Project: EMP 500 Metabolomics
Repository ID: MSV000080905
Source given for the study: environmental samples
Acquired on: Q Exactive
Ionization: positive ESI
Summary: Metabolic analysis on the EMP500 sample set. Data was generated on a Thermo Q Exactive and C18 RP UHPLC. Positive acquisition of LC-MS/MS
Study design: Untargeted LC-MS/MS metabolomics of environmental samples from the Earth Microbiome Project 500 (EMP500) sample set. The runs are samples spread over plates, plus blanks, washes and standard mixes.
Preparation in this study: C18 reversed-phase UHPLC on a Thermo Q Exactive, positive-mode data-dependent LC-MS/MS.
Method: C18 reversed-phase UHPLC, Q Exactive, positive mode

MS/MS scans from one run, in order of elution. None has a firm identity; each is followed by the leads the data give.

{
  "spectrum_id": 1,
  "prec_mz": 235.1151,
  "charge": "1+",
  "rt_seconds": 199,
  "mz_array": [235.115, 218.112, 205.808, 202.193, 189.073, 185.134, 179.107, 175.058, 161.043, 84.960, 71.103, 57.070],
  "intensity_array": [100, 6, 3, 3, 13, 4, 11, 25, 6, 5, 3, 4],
  "annotation": ["precursor", "C14H18S+•", "", "", "C12H13S+", "", "", "C11H11S+", "C10H9S+", "", "", "C4H9+"]
}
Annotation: Best ion formula, uncertain: C14H19OS+.

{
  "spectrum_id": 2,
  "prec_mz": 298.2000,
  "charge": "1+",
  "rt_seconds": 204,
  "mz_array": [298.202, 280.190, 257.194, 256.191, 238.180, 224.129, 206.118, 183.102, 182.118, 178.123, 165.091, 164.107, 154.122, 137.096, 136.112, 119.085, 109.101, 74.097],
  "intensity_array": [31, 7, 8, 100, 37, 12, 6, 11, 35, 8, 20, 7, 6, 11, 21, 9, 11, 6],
  "annotation": ["precursor", "C16H26NO3+", "", "C14H26NO3+", "C14H24NO2+", "C12H18NO3+", "", "C10H15O3+", "C10H16NO2+", "C11H16NO+", "C10H13O2+", "C10H14NO+", "C9H16NO+", "C9H13O+", "C9H14N+", "C9H11+", "C8H13+", "C4H12N+"]
}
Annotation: Best ion formula, uncertain: C16H28NO4+.

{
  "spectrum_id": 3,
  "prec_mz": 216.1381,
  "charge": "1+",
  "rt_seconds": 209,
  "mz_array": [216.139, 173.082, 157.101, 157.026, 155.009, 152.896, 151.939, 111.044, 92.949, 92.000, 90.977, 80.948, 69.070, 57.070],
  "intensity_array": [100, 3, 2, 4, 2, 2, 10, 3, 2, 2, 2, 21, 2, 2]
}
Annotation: Composition C14H18NO+; not identified further. This scan alone may not settle the call.

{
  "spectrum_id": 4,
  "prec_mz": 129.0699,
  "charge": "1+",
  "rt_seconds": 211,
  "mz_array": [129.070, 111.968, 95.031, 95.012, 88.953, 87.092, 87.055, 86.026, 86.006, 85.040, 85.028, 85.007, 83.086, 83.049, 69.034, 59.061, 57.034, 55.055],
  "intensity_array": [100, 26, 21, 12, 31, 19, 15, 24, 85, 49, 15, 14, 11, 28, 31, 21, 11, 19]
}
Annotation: Best ion formula, uncertain: C10H9+. Possibly formed in the source. Much of the strong signal is not assigned to this ion.

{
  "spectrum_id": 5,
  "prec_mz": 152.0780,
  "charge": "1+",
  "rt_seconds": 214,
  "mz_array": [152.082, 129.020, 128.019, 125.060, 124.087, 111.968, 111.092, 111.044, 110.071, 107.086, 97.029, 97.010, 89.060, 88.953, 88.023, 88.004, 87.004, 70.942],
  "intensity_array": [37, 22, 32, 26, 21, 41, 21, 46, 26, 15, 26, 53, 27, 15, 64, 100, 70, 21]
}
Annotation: No formula scored well. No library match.

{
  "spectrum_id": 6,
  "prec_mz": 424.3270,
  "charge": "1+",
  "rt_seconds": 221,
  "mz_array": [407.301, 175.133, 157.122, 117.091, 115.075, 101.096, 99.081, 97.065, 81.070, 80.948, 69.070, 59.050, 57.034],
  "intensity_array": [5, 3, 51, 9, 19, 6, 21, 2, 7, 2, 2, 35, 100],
  "annotation": ["C21H43O7+", "", "C9H17O2+", "C6H13O2+", "C6H11O2+", "C6H13O+", "C6H11O+", "", "C6H9+", "", "", "C3H7O+", "C3H5O+"]
}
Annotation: [M+NH4]+ of C21H42O7; best candidate, uncertain: C=CCOCC(C)OCC(C)OCC(C)OCC(C)OCC(C)OCC(C)O.
Possible structures for C21H42O7 [M+NH4]+ (probability): C=CCOCC(C)OCC(C)OCC(C)OCC(C)OCC(C)OCC(C)O: 0.61 | C=CCOC(C)COC(C)COC(C)COC(C)COC(C)COC(C)CO (in silico): 0.03 | something else: 0.36

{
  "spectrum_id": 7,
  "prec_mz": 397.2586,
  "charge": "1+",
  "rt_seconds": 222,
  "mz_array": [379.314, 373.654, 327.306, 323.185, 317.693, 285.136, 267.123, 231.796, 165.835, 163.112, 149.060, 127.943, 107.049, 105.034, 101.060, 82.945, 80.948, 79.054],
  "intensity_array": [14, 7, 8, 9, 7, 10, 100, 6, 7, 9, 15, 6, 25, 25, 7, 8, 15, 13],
  "annotation": ["", "", "", "C18H27O5+", "", "", "C14H19O5+", "", "", "C11H15O+", "C9H9O2+", "", "C7H7O+", "C7H5O+", "C5H9O2+", "", "", "C6H7+"]
}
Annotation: Best ion formula, uncertain: C22H37O6+.

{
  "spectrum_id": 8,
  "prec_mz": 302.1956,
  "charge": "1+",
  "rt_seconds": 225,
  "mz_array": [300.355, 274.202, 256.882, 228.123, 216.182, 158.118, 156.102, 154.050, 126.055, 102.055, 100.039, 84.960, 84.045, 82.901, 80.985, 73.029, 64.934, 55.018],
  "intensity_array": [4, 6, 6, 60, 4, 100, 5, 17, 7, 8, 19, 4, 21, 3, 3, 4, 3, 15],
  "annotation": ["", "C14H28NO4+", "", "C11H18NO4+", "", "C8H16NO2+", "C8H14NO2+", "C7H8NO3+", "C6H8NO2+", "C4H8NO2+", "C4H6NO2+", "", "C4H6NO+", "", "", "C3H5O2+", "", "C3H3O+"]
}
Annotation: Ion C15H28NO5+, likely [M+H]+ of C15H27NO5; structure open.

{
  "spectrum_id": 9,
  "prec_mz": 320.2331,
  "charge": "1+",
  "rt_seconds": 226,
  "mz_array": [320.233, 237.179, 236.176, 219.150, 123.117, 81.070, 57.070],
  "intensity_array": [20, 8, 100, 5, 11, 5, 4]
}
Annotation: Candidate ion formulas, none certain: C18H30N3O2+ 0.83. The first would be C18H29N3O2 as [M+H]+. Assuming C18H30N3O2+: peaks explained: 236.176 C13H22N3O+, 219.150 C13H19N2O+, 123.117 C9H15+, 81.070 C6H9+. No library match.

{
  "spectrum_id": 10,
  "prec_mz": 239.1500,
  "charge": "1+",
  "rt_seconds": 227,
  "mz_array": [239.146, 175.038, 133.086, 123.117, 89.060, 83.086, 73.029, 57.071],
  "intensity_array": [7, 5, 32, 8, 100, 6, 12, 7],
  "annotation": ["", "", "C6H13O3+ from *CCOCCOCCO", "C9H15+", "C4H9O2+ from *CCOCCO", "C6H11+", "C3H5O2+", "C4H9+"]
}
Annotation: Likely pentaethylene glycol, OCCOCCOCCOCCOCCO (C10H22O6, [M+H]+). Class: Organooxygen compounds.
Possible structures for C10H22O6 [M+H]+ (probability): pentaethylene glycol, OCCOCCOCCOCCOCCO: 0.88 | something else: 0.12

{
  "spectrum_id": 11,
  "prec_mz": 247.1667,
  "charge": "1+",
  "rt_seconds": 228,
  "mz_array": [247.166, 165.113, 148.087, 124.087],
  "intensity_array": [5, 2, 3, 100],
  "annotation": ["precursor", "", "", "C6H10N3+"]
}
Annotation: Best ion formula, uncertain: C12H19N6+.

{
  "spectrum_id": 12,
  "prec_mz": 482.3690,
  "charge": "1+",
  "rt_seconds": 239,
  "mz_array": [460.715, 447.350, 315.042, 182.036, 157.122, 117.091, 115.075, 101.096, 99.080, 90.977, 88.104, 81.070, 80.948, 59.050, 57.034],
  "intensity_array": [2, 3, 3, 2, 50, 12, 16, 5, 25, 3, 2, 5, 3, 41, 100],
  "annotation": ["", "", "", "", "C9H17O2+", "C6H13O2+", "C6H11O2+", "C6H13O+", "C6H11O+", "", "", "C6H9+", "", "C3H7O+", "C3H5O+"]
}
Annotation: Ion C24H52NO8+, likely [M+NH4]+ of C24H48O8; structure open.
Possible structures for C24H48O8 [M+NH4]+ (probability): C=CCOCC(C)OCC(C)OCC(C)OCC(C)OCC(C)OCC(C)OCC(C)O (in silico): 0.22 | something else: 0.78

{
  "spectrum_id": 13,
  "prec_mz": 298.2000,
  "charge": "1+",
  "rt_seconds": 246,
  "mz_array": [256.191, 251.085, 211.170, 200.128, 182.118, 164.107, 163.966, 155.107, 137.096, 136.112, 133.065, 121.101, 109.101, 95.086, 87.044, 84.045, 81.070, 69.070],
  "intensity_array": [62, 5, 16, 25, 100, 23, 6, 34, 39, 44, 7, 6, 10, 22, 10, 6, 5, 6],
  "annotation": ["C14H26NO3+", "", "C13H23O2+", "C10H18NO3+", "C10H16NO2+", "C10H14NO+", "", "C9H15O2+", "C9H13O+", "C9H14N+", "C9H9O+", "C9H13+", "C8H13+", "C7H11+", "C4H7O2+", "C4H6NO+", "C6H9+", "C5H9+"]
}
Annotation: Best ion formula, uncertain: C16H28NO4+.

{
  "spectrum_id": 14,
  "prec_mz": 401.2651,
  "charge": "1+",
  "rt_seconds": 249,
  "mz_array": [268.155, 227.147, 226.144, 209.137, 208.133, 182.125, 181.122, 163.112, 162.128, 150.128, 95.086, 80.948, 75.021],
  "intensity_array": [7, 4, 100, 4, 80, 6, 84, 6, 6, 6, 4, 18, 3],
  "annotation": ["C14H22NO4+", "", "C12H20NO3+", "", "C12H18NO2+", "", "C11H17O2+", "C11H15O+", "C11H16N+", "C10H16N+", "", "", ""]
}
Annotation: Best ion formula, uncertain: C20H37N2O6+.

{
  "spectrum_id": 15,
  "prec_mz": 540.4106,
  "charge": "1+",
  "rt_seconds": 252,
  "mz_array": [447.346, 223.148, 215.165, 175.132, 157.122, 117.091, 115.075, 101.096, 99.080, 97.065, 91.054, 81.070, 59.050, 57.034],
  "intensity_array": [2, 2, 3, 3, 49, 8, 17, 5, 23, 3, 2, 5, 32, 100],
  "annotation": ["", "", "", "", "C9H17O2+", "C6H13O2+", "C6H11O2+", "C6H13O+", "C6H11O+", "", "", "C6H9+", "C3H7O+", "C3H5O+"]
}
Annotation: Ion C27H58NO9+, likely [M+NH4]+ of C27H54O9; structure open.
Possible structures for C27H54O9 [M+NH4]+ (probability): C=CCOCC(C)OCC(C)OCC(C)OCC(C)OCC(C)OCC(C)OCC(C)OCC(C)O (in silico): 0.19 | C=CCOC(C)COC(C)COC(C)COC(C)COC(C)COC(C)COC(C)COC(C)CO (in silico): 0.03 | something else: 0.78

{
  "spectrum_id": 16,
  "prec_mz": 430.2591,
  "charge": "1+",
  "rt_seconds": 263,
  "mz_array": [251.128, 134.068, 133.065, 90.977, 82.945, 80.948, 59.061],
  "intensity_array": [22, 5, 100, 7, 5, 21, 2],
  "annotation": ["C14H19O4+", "", "C9H9O+", "", "", "", ""]
}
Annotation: Best ion formula, uncertain: C25H36NO5+. This ion alone may not settle the call.

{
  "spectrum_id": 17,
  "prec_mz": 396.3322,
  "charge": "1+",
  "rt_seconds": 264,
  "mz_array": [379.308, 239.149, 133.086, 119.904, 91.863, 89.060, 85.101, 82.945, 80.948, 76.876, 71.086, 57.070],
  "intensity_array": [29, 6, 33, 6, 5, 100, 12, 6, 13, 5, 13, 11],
  "annotation": ["", "C10H23O6+", "C6H13O3+", "", "", "C4H9O2+", "C6H13+", "", "", "", "C5H11+", "C4H9+"]
}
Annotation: Tentatively 2-[2-[2-[2-(2-decoxyethoxy)ethoxy]ethoxy]ethoxy]ethanol, CCCCCCCCCCOCCOCCOCCOCCOCCO or a related isomer (C20H42O6, [M+NH4]+).
Possible structures for C20H42O6 [M+NH4]+ (probability): 2-[2-[2-[2-(2-decoxyethoxy)ethoxy]ethoxy]ethoxy]ethanol, CCCCCCCCCCOCCOCCOCCOCCOCCO: 0.50 | CCCCC(C)CCCCOCCOCCOCCOCCOCCO: 0.06 | CCCCCCC(C)CCOCCOCCOCCOCCOCCO: 0.05 | CC(C)CCCCCCCOCCOCCOCCOCCOCCO: 0.04 | CCCCCC(C)CCCOCCOCCOCCOCCOCCO: 0.04 | something else: 0.31

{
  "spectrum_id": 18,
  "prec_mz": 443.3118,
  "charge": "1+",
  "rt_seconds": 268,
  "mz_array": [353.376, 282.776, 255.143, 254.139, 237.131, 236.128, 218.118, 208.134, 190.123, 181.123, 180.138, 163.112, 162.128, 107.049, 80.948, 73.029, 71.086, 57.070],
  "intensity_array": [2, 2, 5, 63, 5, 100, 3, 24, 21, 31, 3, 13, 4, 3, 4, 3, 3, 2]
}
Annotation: Candidate ion formulas, none certain: C23H43N2O6+ 0.80. Assuming C23H43N2O6+: main product ions: 254.139 C13H20NO4+, 236.128 C13H18NO3+, 208.134 C12H18NO2+, 190.123 C12H16NO+, 181.123 C11H17O2+, 163.112 C11H15O+. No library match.

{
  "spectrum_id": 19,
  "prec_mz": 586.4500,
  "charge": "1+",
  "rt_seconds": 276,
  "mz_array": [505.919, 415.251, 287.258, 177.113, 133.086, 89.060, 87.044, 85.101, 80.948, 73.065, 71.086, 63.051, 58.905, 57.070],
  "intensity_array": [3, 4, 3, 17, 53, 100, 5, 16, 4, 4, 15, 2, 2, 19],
  "annotation": ["", "", "", "C8H17O4+", "C6H13O3+", "C4H9O2+", "C4H7O2+", "C6H13+", "", "C4H9O+", "C5H11+", "", "", "C4H9+"]
}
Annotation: Tentatively CCCCCCCCCCCOCCOCCOCCOCCOCCOCCOCCOCCOCCO or a related isomer (C29H60O10, [M+NH4]+).
Possible structures for C29H60O10 [M+NH4]+ (probability): CCCCCCCCCCCOCCOCCOCCOCCOCCOCCOCCOCCOCCO: 0.53 | something else: 0.47

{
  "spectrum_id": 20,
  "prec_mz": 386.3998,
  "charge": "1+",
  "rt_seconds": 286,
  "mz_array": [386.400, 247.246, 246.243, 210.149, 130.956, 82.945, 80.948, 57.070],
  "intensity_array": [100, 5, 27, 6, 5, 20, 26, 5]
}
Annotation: Composition C24H52NO2+; not identified further.

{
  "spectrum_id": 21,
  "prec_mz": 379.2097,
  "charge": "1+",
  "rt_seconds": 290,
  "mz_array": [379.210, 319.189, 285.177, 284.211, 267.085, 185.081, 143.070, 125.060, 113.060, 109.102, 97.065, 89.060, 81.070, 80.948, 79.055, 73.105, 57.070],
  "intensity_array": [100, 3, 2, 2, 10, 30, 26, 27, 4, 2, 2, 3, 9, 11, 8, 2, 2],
  "annotation": ["precursor", "C17H28NaO4+", "", "", "C11H16NaO6+", "C9H13O4+", "C7H11O3+", "C7H9O2+", "C6H9O2+", "C8H13+", "C6H9O+", "C4H9O2+", "C6H9+", "", "C6H7+", "", "C4H9+"]
}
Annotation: Ion C19H32NaO6+, likely [M+Na]+ of C19H32O6; structure open.

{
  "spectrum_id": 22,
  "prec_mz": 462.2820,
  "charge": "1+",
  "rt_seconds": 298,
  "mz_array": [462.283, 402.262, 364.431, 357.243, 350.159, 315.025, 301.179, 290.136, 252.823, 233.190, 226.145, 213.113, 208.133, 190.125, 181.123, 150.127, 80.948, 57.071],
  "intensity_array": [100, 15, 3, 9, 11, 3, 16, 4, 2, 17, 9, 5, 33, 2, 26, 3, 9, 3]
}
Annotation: Losses from the precursor: C2H4O2 to 402.262. Small ions: 150.127 C10H16N+, 57.071 C4H9+. Candidate ion formulas, none certain: C24H41NNaO6+ 0.14. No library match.

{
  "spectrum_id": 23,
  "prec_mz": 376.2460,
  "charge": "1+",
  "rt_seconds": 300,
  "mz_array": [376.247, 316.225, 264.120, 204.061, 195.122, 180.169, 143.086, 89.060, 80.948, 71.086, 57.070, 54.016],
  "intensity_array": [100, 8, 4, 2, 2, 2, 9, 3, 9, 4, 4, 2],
  "annotation": ["precursor", "C18H31NNaO2+", "", "", "", "", "C11H11+", "", "", "C5H11+", "C4H9+", ""]
}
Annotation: Ion C20H35NNaO4+, likely [M+Na]+ of C20H35NO4; structure open. This ion alone may not settle the call.

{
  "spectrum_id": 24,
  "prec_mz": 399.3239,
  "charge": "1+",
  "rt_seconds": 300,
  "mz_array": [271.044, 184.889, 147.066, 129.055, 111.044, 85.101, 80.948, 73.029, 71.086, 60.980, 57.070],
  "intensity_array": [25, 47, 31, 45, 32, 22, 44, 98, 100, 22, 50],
  "annotation": ["", "", "", "", "C6H7O2+", "C6H13+", "", "C3H5O2+", "C5H11+", "", "C4H9+"]
}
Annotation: Best ion formula, uncertain: C27H43O2+. This scan alone may not settle the call.

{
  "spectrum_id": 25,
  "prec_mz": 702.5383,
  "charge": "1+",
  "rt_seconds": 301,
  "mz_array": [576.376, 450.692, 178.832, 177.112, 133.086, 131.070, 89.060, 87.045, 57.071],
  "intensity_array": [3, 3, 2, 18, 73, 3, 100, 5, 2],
  "annotation": ["", "", "", "C8H17O4+", "C6H13O3+", "", "C4H9O2+", "C4H7O2+", ""]
}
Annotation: Best ion formula, uncertain: C35H76NO12+.
Possible structures for C35H72O12 [M+NH4]+ (probability): CCCCCCCCCCCCCOCCOCCOCCOCCOCCOCCOCCOCCOCCOCCOCCO: 0.41 | something else: 0.59
